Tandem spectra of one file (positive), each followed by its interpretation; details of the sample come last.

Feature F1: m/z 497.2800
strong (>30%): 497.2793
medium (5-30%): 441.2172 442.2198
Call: C28H43NaO4P+; most likely C28H43O4P as [M+Na]+. No structure assigned. This ion alone may not settle the call. Eluted at 8.1 min.
Peaks: 441.2172 C24H35NaO4P+ (loss of C4H8); 497.2793 C28H43NaO4P+ precursor

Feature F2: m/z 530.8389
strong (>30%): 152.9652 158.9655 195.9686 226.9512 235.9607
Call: Likely inorganic or metal-containing ion. Eluted at 11.1 min.

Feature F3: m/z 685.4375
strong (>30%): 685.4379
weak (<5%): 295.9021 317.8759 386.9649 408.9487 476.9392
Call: Ion formula probably C42H63NaO4P+. This ion alone may not settle the call. Eluted at 11.8 min.

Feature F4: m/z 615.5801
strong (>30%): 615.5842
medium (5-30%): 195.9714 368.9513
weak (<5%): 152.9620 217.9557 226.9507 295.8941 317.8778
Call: Likely inorganic or metal-containing ion. Eluted at 11.9 min.

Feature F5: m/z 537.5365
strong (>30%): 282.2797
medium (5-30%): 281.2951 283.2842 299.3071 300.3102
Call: Tentatively N-[2-(hexadecanoylamino)ethyl]hexadecanamide, CCCCCCCCCCCCCCCC(=O)NCCNC(=O)CCCCCCCCCCCCCCC or a related isomer (C34H68N2O2, [M+H]+). Eluted at 12.0 min.
Structure candidates for C34H68N2O2 [M+H]+, most likely first: N-[2-(hexadecanoylamino)ethyl]hexadecanamide, CCCCCCCCCCCCCCCC(=O)NCCNC(=O)CCCCCCCCCCCCCCC, p=0.68; something else, p=0.32
Peaks: 281.2951 C18H37N2+; 282.2797 C18H36NO+

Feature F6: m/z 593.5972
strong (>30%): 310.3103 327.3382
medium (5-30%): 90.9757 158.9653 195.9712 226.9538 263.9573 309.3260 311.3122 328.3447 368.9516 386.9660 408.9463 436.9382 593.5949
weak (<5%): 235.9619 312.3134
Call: [M+H]+ of C38H76N2O2; probably CCCCCCCCCCCCCCCCCC(=O)NCCNC(=O)CCCCCCCCCCCCCCCCC or a near isomer. Eluted at 12.0 min.
Structure candidates for C38H76N2O2 [M+H]+, most likely first: CCCCCCCCCCCCCCCCCC(=O)NCCNC(=O)CCCCCCCCCCCCCCCCC, p=0.74; something else, p=0.26
Peaks: 309.3260 C20H41N2+; 310.3103 C20H40NO+; 593.5949 C38H77N2O2+ precursor

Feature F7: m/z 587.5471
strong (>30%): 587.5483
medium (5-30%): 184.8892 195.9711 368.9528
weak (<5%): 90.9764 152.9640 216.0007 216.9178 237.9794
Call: Likely inorganic or metal-containing ion. A better scan would help confirm this. Eluted at 13.1 min.

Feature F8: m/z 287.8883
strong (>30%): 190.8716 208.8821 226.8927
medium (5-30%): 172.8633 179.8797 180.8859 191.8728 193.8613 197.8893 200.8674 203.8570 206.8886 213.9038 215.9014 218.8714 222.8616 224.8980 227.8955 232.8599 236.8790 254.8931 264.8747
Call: Likely inorganic or metal-containing ion. Eluted at 13.3 min.

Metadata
Sample origin: Coffea arabica
Instrument: maXis
Preparation in this study: Solid coffee extracted in ethanol-water 19:1, brewed coffee in ethanol-water 9:1 (FoodOmics protocol); sulfadimethoxine internal standard; C18 reverse-phase UHPLC, Bruker maXis Impact HD, ESI positive, MS/MS.
Material: brewed liquid coffee
Latitude and longitude as deposited: 32.87 N, 117.23 W
Extract: ethanol-water (9:1)
Method: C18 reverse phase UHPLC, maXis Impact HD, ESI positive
Coffee form: ground
Study: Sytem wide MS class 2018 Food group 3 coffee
Tags: coffee, food, GFOP
